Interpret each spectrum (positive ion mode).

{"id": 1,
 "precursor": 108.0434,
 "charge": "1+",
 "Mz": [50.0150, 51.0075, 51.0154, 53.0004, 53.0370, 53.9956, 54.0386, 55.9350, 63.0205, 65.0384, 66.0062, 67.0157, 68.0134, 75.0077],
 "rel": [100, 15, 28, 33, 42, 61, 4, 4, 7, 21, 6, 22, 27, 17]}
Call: Fragment formulas: 53.9956 C2NO+, 53.0370 C4H5+, 53.0004 C3HO+. Ion C6H6NO+, likely [M+H]+ of C6H5NO; structure open. (p = 0.81). It comes off at 24 s.
Ranked candidates for C6H5NO [M+H]+: 5-methylidenepyridin-2-one, C=C1C=CC(=O)N=C1, p=0.06; 3-methylidenepyridin-2-one, C=C1C=CC=NC1=O, p=0.04; C=CC=CC(=O)C#N (in silico), p=0.03; something else, p=0.87

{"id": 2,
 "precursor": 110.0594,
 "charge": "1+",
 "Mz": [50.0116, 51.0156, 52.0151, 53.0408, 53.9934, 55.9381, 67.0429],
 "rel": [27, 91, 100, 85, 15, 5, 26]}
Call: Ion formula probably C6H8NO+. Some main peaks are unassigned, so the spectrum may be mixed. It comes off at 25 s.

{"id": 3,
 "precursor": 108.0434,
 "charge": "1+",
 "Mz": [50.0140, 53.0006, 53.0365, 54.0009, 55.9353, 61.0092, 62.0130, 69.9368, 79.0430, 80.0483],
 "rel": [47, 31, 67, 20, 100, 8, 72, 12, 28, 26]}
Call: Composition C6H6NO+; not identified further. A better scan would help confirm this. Some main peaks are unassigned, so the spectrum may be mixed. It comes off at 26 s.

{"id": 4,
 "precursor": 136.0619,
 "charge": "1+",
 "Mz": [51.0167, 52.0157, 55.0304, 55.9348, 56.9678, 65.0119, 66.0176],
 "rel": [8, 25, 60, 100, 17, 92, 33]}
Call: Composition C5H6N5+; not identified further. A better scan would help confirm this. Some main peaks are unassigned, so the spectrum may be mixed. It comes off at 26 s.

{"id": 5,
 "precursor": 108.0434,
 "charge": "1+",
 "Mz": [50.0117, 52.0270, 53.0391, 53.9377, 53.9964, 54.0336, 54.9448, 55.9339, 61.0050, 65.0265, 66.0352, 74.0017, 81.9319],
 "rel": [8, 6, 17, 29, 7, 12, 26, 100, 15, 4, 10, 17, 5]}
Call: Ion formula probably C6H6NO+. A better scan would help confirm this. Some main peaks are unassigned, so the spectrum may be mixed. It comes off at 28 s.

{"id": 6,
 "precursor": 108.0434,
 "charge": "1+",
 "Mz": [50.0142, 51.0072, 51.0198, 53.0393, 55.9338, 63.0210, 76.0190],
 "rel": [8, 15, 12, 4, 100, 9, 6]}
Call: Composition C6H6NO+; not identified further. A better scan would help confirm this. Some main peaks are unassigned, so the spectrum may be mixed. It comes off at 30 s.

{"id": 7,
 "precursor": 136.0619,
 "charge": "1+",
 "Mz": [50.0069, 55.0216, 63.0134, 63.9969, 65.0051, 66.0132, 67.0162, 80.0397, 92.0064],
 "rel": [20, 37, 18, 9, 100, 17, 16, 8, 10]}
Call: Ion formula probably C5H6N5+. A better scan would help confirm this. Some main peaks are unassigned, so the spectrum may be mixed. It comes off at 31 s.

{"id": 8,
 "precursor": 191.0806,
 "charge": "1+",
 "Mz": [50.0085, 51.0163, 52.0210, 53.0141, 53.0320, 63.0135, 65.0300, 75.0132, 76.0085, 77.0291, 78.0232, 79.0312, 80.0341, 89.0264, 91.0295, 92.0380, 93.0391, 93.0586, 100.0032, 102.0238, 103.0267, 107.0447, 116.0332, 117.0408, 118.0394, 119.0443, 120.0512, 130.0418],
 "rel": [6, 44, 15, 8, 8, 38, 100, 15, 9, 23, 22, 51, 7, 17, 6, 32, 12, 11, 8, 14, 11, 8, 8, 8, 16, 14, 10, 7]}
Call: Composition C10H11N2O2+; not identified further. A better scan would help confirm this. Some main peaks are unassigned, so the spectrum may be mixed. It comes off at 31 s.

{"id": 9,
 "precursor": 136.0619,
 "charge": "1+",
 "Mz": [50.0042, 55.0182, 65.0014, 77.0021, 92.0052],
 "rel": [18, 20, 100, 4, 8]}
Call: Ion formula probably C5H6N5+. A better scan would help confirm this. Some main peaks are unassigned, so the spectrum may be mixed. It comes off at 32 s.

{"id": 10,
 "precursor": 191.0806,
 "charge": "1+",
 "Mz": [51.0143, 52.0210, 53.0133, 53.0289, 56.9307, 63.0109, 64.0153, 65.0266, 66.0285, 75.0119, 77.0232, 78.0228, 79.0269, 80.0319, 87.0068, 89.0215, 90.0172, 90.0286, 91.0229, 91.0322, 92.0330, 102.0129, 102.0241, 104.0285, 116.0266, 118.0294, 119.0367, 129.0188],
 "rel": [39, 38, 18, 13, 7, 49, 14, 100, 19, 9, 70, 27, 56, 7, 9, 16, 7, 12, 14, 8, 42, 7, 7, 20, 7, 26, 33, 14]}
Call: Composition C10H11N2O2+; not identified further. A better scan would help confirm this. Some main peaks are unassigned, so the spectrum may be mixed. It comes off at 32 s.

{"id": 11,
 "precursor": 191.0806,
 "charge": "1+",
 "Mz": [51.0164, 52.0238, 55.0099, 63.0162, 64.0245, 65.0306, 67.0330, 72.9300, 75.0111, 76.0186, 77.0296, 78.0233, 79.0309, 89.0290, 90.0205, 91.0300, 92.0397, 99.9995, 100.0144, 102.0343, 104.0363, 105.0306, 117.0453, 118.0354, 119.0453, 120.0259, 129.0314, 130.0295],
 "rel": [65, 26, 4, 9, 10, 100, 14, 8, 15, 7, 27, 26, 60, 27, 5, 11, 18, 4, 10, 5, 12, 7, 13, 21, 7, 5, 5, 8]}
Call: Ion formula probably C10H11N2O2+. A better scan would help confirm this. Some main peaks are unassigned, so the spectrum may be mixed. It comes off at 32 s.

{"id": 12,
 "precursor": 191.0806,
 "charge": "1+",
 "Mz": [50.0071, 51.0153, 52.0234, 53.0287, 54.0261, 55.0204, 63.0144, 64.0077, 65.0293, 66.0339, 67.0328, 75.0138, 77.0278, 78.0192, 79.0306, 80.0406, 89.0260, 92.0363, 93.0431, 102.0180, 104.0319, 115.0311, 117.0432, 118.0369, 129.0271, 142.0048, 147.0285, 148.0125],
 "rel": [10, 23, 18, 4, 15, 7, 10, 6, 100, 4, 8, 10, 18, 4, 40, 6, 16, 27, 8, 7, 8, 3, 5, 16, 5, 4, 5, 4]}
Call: Ion formula probably C10H11N2O2+. A better scan would help confirm this. Some main peaks are unassigned, so the spectrum may be mixed. It comes off at 32 s.

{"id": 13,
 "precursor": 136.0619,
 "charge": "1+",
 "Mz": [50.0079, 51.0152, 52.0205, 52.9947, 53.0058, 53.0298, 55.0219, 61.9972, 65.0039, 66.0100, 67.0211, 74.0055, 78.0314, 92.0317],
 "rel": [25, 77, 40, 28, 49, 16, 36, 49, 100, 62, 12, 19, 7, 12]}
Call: Ion formula probably C5H6N5+. A better scan would help confirm this. Some main peaks are unassigned, so the spectrum may be mixed. It comes off at 32 s.

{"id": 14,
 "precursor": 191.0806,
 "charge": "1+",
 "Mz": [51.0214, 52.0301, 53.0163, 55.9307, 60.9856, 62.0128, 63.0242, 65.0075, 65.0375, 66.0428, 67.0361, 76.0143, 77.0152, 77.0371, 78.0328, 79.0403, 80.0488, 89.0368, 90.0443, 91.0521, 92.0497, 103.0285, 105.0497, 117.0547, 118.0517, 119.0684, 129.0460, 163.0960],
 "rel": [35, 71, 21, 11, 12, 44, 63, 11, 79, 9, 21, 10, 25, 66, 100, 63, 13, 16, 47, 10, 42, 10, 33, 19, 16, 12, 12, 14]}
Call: Assigned ions: 78.0328 C5H4N+, 77.0371 C6H5+, 65.0375 C5H5+, 63.0242 C5H3+. Ion formula probably C10H11N2O2+. (p = 0.83). It comes off at 33 s.

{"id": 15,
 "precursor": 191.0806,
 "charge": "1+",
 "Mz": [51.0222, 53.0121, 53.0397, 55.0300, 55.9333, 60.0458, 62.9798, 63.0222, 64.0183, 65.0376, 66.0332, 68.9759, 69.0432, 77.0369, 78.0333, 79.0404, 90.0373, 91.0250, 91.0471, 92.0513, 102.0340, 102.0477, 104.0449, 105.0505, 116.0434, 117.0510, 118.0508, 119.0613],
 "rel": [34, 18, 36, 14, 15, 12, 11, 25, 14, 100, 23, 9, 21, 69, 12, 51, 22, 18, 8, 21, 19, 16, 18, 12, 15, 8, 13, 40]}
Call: Fragment formulas: 119.0613 C7H7N2+, 77.0369 C6H5+, 65.0376 C5H5+, 53.0397 C4H5+. Ion formula probably C10H11N2O2+. (p = 0.63). It comes off at 34 s.

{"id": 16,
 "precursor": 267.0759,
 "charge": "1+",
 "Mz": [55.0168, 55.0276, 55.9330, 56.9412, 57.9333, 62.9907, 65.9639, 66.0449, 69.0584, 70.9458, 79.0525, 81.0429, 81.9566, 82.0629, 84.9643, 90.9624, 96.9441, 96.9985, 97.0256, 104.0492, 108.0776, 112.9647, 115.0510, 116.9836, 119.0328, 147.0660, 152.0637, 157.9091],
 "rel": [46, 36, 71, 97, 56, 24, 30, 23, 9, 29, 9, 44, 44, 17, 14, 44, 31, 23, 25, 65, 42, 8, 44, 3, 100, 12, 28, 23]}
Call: Ion formula probably C15H11N2O3+. A better scan would help confirm this. Some main peaks are unassigned, so the spectrum may be mixed. It comes off at 34 s.

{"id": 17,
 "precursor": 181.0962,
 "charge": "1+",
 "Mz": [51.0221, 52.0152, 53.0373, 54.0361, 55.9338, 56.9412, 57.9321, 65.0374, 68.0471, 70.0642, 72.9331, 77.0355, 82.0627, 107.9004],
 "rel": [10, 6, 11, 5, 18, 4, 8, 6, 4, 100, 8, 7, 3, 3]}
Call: Composition C9H13N2O2+; not identified further. A better scan would help confirm this. (p = 0.97). It comes off at 36 s.

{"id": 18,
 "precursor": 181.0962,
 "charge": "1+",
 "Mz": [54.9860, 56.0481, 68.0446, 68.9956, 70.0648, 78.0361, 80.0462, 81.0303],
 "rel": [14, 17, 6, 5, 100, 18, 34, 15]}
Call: Composition C9H13N2O2+; not identified further. A better scan would help confirm this. (p = 0.98). It comes off at 36 s.

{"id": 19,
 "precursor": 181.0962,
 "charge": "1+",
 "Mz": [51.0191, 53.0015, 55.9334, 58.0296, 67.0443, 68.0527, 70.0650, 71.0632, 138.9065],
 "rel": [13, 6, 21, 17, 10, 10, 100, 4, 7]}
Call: Composition C9H13N2O2+; not identified further. A better scan would help confirm this. (p = 0.97). It comes off at 38 s.

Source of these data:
Organism: Antarctic bacteria
Acquired on: Agilent QTOF
Treatment: lipopolysaccharide (LPS)
Medium: YES
Title: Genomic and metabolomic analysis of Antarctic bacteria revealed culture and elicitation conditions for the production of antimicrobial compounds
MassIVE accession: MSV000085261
